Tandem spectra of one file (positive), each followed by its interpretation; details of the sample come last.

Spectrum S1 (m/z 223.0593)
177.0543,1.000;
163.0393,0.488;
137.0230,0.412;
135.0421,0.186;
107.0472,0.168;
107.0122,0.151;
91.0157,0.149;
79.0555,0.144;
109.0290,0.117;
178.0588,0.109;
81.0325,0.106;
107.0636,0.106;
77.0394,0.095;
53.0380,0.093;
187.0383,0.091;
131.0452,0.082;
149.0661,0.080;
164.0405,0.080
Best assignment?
C11H11O5+; most likely C11H10O5 as [M+H]+. No structure assigned. A better scan would help confirm this. Retention time: 6.0 min.
Peak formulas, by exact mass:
- 187.0383 = C11H7O3+ (2 H2O lost)
- 177.0543 = C10H9O3+ (CH2O2 lost)
- 163.0393 = C9H7O3+ (C2H4O2 lost)
- 137.0230 = C7H5O3+ (C4H6O2 lost)
- 109.0290 = C6H5O2+
- 81.0325 = C5H5O+
- 53.0380 = C4H5+

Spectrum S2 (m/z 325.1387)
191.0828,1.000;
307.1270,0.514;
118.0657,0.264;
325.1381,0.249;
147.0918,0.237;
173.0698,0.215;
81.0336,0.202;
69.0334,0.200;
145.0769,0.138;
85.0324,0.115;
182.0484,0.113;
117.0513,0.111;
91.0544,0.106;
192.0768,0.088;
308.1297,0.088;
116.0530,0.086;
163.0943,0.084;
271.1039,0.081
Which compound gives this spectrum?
Ion formula probably C15H21N2O6+. Retention time: 5.7 min.
Candidates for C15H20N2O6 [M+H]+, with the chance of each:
- 0.41 Quinoxalinedione + 2Methyl +, Cc1cc2[nH]c(=O)c(=O)n(CC(O)C(O)C(O)CO)c2cc1C
- 0.04 Cc1cc2[nH]c(=O)c(=O)n(C(O)C(O)C(O)CCO)c2cc1C (in silico)
- 0.55 something else
Peak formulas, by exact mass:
- 325.1381 = C15H21N2O6+ precursor
- 307.1270 = C15H19N2O5+ (H2O lost)
- 173.0698 = C10H9N2O+
- 147.0918 = C9H11N2+
- 118.0657 = C8H8N+
- 91.0544 = C7H7+
- 81.0336 = C5H5O+
- 69.0334 = C4H5O+

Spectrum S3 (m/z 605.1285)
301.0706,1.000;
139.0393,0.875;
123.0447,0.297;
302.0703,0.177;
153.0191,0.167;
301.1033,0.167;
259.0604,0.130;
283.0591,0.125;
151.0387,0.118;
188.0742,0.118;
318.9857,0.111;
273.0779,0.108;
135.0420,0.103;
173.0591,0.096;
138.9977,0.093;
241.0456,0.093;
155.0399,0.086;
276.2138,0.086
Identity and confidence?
C31H25O13+; most likely C31H24O13 as [M+H]+. No structure assigned. A better scan would help confirm this. Retention time: 6.0 min.
Peak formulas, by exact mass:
- 301.0706 = C16H13O6+
- 283.0591 = C16H11O5+
- 259.0604 = C14H11O5+
- 173.0591 = C11H9O2+
- 151.0387 = C8H7O3+
- 139.0393 = C7H7O3+

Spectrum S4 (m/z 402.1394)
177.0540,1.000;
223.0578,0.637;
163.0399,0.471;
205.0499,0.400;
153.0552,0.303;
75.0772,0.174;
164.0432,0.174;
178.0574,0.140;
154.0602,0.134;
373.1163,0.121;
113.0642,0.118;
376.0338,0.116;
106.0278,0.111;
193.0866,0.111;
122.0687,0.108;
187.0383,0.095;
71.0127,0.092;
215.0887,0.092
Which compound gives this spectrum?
Ion formula C17H24NO10+; adduct and structure open. A better scan would help confirm this. Retention time: 5.9 min.

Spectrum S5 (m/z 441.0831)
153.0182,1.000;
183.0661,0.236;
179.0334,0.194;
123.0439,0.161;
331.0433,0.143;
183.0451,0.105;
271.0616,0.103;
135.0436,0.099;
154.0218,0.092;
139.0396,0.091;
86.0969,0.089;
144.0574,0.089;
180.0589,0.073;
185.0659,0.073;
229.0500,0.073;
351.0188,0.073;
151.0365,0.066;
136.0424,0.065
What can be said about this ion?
Low-mass fragments fit 123.0439 C7H7O2+, 86.0969 C5H12N+. Retention time: 5.9 min.

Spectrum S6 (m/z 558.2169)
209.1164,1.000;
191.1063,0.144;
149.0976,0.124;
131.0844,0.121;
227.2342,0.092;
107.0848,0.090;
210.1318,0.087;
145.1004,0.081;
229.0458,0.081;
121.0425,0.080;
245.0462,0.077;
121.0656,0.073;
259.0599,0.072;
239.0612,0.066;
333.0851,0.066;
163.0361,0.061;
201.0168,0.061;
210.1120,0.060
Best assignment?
C25H36NO13+; most likely C25H32O13 as [M+NH4]+. No structure assigned. Retention time: 5.9 min.
Candidates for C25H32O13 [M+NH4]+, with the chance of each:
- 0.12 O=C(O)CC1CCC(=O)C1CC=CCCOC1OC(COC(=O)c2cc(O)c(O)c(O)c2)C(O)C(O)C1O
- 0.07 CC(C=CCC1C(=O)CCC1CC(=O)O)OC1OC(COC(=O)c2cc(O)c(O)c(O)c2)C(O)C(O)C1O
- 0.81 something else
Peak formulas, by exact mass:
- 259.0599 = C14H11O5+
- 210.1120 = C11H16NO3+
- 209.1164 = C12H17O3+
- 191.1063 = C12H15O2+
- 145.1004 = C11H13+
- 131.0844 = C10H11+
- 107.0848 = C8H11+

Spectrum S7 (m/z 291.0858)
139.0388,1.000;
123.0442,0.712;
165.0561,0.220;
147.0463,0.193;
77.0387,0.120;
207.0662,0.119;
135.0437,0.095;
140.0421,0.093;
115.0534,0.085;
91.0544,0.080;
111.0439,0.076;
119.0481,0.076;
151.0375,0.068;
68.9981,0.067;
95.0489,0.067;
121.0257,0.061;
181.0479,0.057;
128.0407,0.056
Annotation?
[M+H]+ of C15H14O6, probably epicatechin, Oc1cc(O)c2c(c1)OC(c1ccc(O)c(O)c1)C(O)C2. Likely class: Flavonoids. Retention time: 6.2 min.
Candidates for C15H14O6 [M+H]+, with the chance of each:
- 0.79 epicatechin, Oc1cc(O)c2c(c1)OC(c1ccc(O)c(O)c1)C(O)C2
- 0.21 something else
Peak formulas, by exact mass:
- 151.0375 = C8H7O3+
- 139.0388 = C7H7O3+
- 135.0437 = C8H7O2+
- 123.0442 = C7H7O2+
- 119.0481 = C8H7O+
- 115.0534 = C9H7+
- 111.0439 = C6H7O2+ (*c1ccc(O)c(O)c1)
- 95.0489 = C6H7O+
- 91.0544 = C7H7+ benzyl/tropylium
- 77.0387 = C6H5+ phenyl

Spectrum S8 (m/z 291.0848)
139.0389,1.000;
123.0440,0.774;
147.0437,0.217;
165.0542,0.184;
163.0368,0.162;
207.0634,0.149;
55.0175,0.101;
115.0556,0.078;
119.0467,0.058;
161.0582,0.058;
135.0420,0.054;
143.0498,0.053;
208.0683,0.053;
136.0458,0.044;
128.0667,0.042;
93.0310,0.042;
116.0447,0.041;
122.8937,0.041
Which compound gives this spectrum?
Ion formula C15H15O6+; adduct and structure open. A better scan would help confirm this. Retention time: 6.0 min.
Candidates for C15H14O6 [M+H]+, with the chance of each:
- 0.32 epicatechin, Oc1cc(O)c2c(c1)OC(c1ccc(O)c(O)c1)C(O)C2
- 0.03 Robinetinidol, Oc1ccc2c(c1)OC(c1cc(O)c(O)c(O)c1)C(O)C2
- 0.65 something else
Peak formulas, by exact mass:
- 165.0542 = C9H9O3+
- 161.0582 = C10H9O2+
- 147.0437 = C9H7O2+
- 139.0389 = C7H7O3+
- 123.0440 = C7H7O2+
- 55.0175 = C3H3O+

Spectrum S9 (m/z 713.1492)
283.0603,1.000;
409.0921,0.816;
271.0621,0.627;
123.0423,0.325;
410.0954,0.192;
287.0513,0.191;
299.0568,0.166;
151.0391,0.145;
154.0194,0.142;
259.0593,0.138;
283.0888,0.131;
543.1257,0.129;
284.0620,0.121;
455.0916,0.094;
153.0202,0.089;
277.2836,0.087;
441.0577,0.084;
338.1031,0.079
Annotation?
Ion formula probably C34H33O15S+. A better scan would help confirm this. Retention time: 6.0 min.
Peak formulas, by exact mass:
- 543.1257 = C30H23O10+
- 455.0916 = C27H19O5S+
- 441.0577 = C25H13O8+
- 299.0568 = C13H15O6S+
- 287.0513 = C19H11OS+
- 283.0603 = C16H11O5+
- 271.0621 = C12H15O5S+
- 259.0593 = C14H11O5+
- 153.0202 = C4H9O4S+
- 151.0391 = C8H7O3+

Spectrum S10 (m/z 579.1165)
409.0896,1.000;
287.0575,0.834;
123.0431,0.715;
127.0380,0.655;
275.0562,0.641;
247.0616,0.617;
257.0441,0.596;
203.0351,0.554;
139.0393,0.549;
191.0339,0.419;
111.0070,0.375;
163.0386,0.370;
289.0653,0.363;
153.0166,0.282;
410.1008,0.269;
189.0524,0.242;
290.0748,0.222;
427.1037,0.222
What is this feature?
Low-mass fragments fit 139.0393 C7H7O3+, 111.0070 C5H3O3+. Retention time: 6.1 min.

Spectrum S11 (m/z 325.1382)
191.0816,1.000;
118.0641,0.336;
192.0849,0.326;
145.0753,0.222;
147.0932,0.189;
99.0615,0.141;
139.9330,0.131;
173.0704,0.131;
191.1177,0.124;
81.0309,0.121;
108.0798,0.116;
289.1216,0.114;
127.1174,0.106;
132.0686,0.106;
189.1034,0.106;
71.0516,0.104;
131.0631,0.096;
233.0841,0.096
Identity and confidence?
C15H21N2O6+; most likely C15H20N2O6 as [M+H]+. No structure assigned. Retention time: 5.6 min.
Candidates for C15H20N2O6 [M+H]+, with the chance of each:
- 0.41 Quinoxalinedione + 2Methyl +, Cc1cc2[nH]c(=O)c(=O)n(CC(O)C(O)C(O)CO)c2cc1C
- 0.08 Cc1cc2[nH]c(=O)c(=O)n(C(O)C(O)C(O)CCO)c2cc1C (in silico)
- 0.51 something else
Peak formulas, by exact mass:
- 191.1177 = C11H15N2O+
- 191.0816 = C10H11N2O2+
- 173.0704 = C10H9N2O+
- 145.0753 = C9H9N2+
- 132.0686 = C8H8N2+•
- 118.0641 = C8H8N+
- 108.0798 = C7H10N+

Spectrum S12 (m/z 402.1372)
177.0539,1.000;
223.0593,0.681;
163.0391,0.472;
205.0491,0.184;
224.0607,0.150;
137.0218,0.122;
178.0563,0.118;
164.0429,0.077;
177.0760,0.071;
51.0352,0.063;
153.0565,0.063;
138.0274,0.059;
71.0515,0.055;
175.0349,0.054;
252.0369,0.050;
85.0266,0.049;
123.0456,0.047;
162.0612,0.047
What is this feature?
C17H24NO10+; most likely C17H20O10 as [M+NH4]+. No structure assigned. Retention time: 6.0 min.
Peak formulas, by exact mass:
- 223.0593 = C11H11O5+
- 205.0491 = C11H9O4+
- 177.0760 = C7H13O5+
- 177.0539 = C10H9O3+
- 163.0391 = C9H7O3+

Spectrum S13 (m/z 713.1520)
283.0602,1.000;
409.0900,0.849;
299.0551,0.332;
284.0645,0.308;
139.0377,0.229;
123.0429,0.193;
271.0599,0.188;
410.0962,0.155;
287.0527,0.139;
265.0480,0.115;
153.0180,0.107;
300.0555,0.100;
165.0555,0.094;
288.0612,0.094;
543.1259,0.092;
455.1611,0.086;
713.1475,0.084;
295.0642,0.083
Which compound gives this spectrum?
C37H29O15+; most likely C37H28O15 as [M+H]+. No structure assigned. Retention time: 6.1 min.
Peak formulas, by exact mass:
- 713.1475 = C37H29O15+ precursor
- 543.1259 = C30H23O10+
- 455.1611 = C32H23O3+
- 409.0900 = C22H17O8+
- 299.0551 = C16H11O6+
- 295.0642 = C10H15O10+
- 287.0527 = C15H11O6+
- 283.0602 = C16H11O5+
- 271.0599 = C15H11O5+
- 265.0480 = C16H9O4+
- 153.0180 = C7H5O4+
- 139.0377 = C7H7O3+
- 123.0429 = C7H7O2+

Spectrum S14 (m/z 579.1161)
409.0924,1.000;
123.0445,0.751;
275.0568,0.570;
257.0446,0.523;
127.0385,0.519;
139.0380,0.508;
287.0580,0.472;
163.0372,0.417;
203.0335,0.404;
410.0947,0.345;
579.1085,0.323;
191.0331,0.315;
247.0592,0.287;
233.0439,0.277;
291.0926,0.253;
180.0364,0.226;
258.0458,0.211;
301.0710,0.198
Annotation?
Low-mass fragments fit 127.0385 C6H7O3+, 123.0445 C7H7O2+. Retention time: 6.1 min.

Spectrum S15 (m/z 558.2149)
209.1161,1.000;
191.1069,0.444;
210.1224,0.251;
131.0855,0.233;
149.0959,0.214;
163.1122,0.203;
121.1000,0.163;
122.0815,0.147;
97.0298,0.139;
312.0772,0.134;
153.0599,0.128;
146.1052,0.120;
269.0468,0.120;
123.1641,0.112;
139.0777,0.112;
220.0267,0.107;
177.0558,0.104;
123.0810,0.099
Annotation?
C25H36NO13+; most likely C25H32O13 as [M+NH4]+. No structure assigned. A better scan would help confirm this. Retention time: 5.9 min.
Candidates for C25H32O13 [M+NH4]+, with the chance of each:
- 0.09 O=C(O)CC1CCC(=O)C1CC=CCCOC1OC(COC(=O)c2cc(O)c(O)c(O)c2)C(O)C(O)C1O
- 0.05 CC(C=CCC1C(=O)CCC1CC(=O)O)OC1OC(COC(=O)c2cc(O)c(O)c(O)c2)C(O)C(O)C1O
- 0.86 something else
Peak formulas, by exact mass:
- 209.1161 = C12H17O3+
- 191.1069 = C12H15O2+
- 177.0558 = C13H7N+•
- 163.1122 = C11H15O+
- 149.0959 = C10H13O+
- 131.0855 = C10H11+
- 123.0810 = C8H11O+
- 121.1000 = C9H13+

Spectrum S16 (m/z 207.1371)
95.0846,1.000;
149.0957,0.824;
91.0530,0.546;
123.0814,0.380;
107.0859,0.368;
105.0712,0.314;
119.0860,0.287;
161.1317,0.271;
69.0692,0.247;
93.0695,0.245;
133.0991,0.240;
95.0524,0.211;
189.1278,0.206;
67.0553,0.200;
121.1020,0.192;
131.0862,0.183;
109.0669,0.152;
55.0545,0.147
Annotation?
Ion formula C13H19O2+; adduct and structure open. A better scan would help confirm this. Retention time: 5.7 min.
Candidates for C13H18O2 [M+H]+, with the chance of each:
- 0.19 CC1=CCC2(O1)C(C)=CC(=O)CC2(C)C
- 0.07 4-Oxo-b-ionone, CC(=O)C=CC1=C(C)C(=O)CCC1(C)C
- 0.03 6-Methyl-6-(5-methyl-2-furanyl)-3-hepten-2-one, CC(=O)C=CCC(C)(C)c1ccc(C)o1
- 0.71 something else
Peak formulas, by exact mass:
- 161.1317 = C12H17+ (CH2O2 lost)
- 149.0957 = C10H13O+ (C3H6O lost)
- 119.0860 = C9H11+ (C4H8O2 lost)
- 107.0859 = C8H11+
- 95.0846 = C7H11+
- 93.0695 = C7H9+
- 91.0530 = C7H7+
- 69.0692 = C5H9+
- 55.0545 = C4H7+

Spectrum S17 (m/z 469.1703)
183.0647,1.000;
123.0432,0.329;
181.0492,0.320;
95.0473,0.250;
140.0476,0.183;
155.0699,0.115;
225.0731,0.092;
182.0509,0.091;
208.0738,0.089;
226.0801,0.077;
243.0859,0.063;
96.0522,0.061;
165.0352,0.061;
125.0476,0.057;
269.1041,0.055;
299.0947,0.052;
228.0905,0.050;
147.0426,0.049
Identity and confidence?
C22H29O11+; most likely C22H28O11 as [M+H]+. No structure assigned. A better scan would help confirm this. Retention time: 6.0 min.
Candidates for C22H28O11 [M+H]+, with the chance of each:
- 0.10 COc1cc(C(=O)C(CO)Oc2c(OC)cc(C(O)C(O)CO)cc2OC)cc(OC)c1O (in silico)
- 0.90 something else
Peak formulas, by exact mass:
- 243.0859 = C11H15O6+
- 183.0647 = C9H11O4+
- 181.0492 = C9H9O4+
- 155.0699 = C8H11O3+
- 123.0432 = C7H7O2+

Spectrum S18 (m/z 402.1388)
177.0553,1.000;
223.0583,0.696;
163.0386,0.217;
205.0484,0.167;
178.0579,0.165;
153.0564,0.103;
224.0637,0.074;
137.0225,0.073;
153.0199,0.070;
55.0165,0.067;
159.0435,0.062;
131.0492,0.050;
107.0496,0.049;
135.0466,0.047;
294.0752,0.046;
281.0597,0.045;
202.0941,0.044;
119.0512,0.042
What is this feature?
C17H24NO10+; most likely C17H20O10 as [M+NH4]+. No structure assigned. A better scan would help confirm this. Retention time: 6.0 min.
Peak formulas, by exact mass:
- 223.0583 = C11H11O5+
- 205.0484 = C11H9O4+
- 163.0386 = C9H7O3+
- 159.0435 = C10H7O2+
- 153.0564 = C11H7N+•
- 137.0225 = C7H5O3+
- 131.0492 = C9H7O+
- 107.0496 = C7H7O+

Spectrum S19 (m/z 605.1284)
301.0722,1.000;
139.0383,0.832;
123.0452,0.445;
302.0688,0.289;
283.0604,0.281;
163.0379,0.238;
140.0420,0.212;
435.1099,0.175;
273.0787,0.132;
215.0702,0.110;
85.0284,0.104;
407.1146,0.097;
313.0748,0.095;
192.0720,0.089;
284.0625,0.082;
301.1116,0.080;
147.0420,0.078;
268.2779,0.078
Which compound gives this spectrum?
Ion formula probably C31H25O13+. A better scan would help confirm this. Retention time: 6.1 min.

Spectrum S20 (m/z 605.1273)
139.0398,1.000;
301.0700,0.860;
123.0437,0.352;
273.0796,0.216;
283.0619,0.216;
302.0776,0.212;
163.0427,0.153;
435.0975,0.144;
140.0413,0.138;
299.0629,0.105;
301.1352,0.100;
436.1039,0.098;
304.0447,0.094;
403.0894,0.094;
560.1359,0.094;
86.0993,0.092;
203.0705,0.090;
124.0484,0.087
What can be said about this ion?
Ion formula probably C31H25O13+. A better scan would help confirm this. Retention time: 6.1 min.

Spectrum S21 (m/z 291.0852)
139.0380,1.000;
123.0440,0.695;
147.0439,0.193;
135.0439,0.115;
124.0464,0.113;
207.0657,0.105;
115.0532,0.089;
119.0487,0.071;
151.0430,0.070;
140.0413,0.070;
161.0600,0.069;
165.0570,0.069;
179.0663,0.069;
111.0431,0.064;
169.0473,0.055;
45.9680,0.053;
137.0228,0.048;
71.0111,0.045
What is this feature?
[M+H]+ of C15H14O6, probably epicatechin, Oc1cc(O)c2c(c1)OC(c1ccc(O)c(O)c1)C(O)C2. Likely class: Flavonoids. Retention time: 6.0 min.
Candidates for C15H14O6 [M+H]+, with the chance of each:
- 0.80 epicatechin, Oc1cc(O)c2c(c1)OC(c1ccc(O)c(O)c1)C(O)C2
- 0.20 something else
Peak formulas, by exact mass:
- 161.0600 = C10H9O2+
- 147.0439 = C9H7O2+
- 139.0380 = C7H7O3+
- 137.0228 = C7H5O3+
- 135.0439 = C8H7O2+
- 123.0440 = C7H7O2+
- 119.0487 = C8H7O+
- 115.0532 = C9H7+
- 111.0431 = C6H7O2+ (*c1ccc(O)c(O)c1)

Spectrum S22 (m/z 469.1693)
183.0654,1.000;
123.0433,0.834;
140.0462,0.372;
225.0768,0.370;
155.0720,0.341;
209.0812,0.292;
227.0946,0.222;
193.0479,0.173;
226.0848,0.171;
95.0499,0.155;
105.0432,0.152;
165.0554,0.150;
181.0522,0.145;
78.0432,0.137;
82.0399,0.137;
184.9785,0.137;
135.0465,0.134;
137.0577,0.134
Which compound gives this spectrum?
Ion formula C22H29O11+; adduct and structure open. A better scan would help confirm this. Retention time: 6.0 min.

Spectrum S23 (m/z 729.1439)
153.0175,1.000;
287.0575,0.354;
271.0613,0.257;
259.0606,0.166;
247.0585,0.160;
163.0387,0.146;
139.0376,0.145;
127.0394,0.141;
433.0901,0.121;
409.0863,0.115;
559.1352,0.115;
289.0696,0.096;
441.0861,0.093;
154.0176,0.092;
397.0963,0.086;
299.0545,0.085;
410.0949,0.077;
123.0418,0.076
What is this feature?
C37H29O16+; most likely C37H28O16 as [M+H]+. No structure assigned. Retention time: 5.7 min.
Peak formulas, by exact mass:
- 559.1352 = C34H23O8+
- 433.0901 = C24H17O8+
- 299.0545 = C16H11O6+
- 289.0696 = C15H13O6+
- 247.0585 = C13H11O5+
- 163.0387 = C9H7O3+
- 153.0175 = C7H5O4+
- 139.0376 = C7H7O3+
- 127.0394 = C6H7O3+

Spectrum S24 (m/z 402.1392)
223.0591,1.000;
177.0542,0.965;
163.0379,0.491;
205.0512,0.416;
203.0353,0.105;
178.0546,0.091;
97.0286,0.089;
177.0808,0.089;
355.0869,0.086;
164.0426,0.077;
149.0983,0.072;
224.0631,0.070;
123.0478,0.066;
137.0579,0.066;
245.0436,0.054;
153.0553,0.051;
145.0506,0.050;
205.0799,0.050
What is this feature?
Ion formula probably C17H24NO10+. Retention time: 6.0 min.
Peak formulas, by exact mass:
- 223.0591 = C11H11O5+
- 177.0542 = C10H9O3+
- 163.0379 = C9H7O3+
- 97.0286 = C5H5O2+

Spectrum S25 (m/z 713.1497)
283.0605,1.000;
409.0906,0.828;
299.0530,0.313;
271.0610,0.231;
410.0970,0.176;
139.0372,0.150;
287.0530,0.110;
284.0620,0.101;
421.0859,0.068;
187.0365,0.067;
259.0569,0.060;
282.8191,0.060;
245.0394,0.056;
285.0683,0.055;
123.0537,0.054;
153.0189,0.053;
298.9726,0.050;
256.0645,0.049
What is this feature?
C37H29O15+; most likely C37H28O15 as [M+H]+. No structure assigned. Retention time: 6.1 min.
Peak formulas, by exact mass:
- 409.0906 = C22H17O8+
- 299.0530 = C16H11O6+
- 287.0530 = C15H11O6+
- 283.0605 = C16H11O5+

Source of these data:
Source: Nepenthes x ventrata
MS platform: Bruker Daltonics maXis series
Material: leaf blade
Method: concentrated injection, positive mode
Time: 72 h
Extract: polar (methanol buffer)
Treatment: fed Drosophila melanogaster
Data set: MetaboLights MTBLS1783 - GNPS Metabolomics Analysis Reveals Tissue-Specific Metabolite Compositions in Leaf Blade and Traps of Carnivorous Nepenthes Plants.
